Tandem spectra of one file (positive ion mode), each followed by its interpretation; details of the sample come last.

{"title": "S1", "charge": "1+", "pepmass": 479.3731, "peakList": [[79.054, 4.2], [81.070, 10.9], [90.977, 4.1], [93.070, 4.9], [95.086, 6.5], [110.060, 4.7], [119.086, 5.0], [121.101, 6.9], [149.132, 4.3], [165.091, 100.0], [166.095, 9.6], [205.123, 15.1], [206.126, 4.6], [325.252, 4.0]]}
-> Likely formula C29H50O5 ([M+H]+, ion C29H51O5+). Likely class: Prenol lipids. (p = 0.80). Eluted at 324 s.
Ranked candidates for C29H50O5 [M+H]+: Cc1c(C)c2c(c(C)c1O)CCC(C)(CCCC(CO)CCCC(CO)CCCC(C)CO)O2 (0.07) | Cc1c(C)c2c(c(C)c1O)CCC(C)(CCCC(C)CCCC(C)(O)CCC(O)C(C)(C)O)O2 (0.05) | CCC(O)C(O)CCC(C)(O)CCCC(C)CCCC1(C)CCc2c(C)c(O)c(C)c(C)c2O1 (0.04) | not listed (0.84)
Peak assignments: 79.054 C6H7+ | 81.070 C6H9+ | 93.070 C7H9+ | 95.086 C7H11+ | 119.086 C9H11+ | 121.101 C9H13+ | 149.132 C11H17+ | 165.091 C10H13O2+ | 205.123 C13H17O2+

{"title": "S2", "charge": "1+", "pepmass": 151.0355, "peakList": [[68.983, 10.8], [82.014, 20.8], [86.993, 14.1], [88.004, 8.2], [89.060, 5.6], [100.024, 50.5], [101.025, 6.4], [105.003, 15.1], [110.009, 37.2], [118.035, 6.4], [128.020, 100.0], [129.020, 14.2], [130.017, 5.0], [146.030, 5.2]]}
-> Probably not a sample metabolite as such: magnesium adduct ion, MgC5H7N2O2+. (p = 0.79). Eluted at 321 s.

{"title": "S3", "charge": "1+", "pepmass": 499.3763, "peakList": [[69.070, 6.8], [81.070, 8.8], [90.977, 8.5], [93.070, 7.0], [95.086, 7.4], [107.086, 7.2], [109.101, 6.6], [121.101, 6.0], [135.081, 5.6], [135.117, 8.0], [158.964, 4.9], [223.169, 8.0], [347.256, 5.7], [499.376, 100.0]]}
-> Ion formula probably C30H52NaO4+. A better scan would help confirm this. (p = 0.71). Eluted at 321 s.
Peak assignments: 69.070 C5H9+ | 81.070 C6H9+ | 93.070 C7H9+ | 95.086 C7H11+ | 107.086 C8H11+ | 109.101 C8H13+ | 121.101 C9H13+ | 135.081 C9H11O+ | 135.117 C10H15+ | 223.169 C14H23O2+ | 347.256 C20H36NaO3+ loss of C10H16O | 499.376 C30H52NaO4+ (precursor)

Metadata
Source: Homo sapiens
MS platform: Q Exactive
Study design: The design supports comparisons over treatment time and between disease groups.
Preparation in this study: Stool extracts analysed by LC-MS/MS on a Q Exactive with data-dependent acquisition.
Sample metadata: time: week 2; material: feces; clinical group: Crohn's disease
Data set: Untargeted Metabolomics Samples UCSD
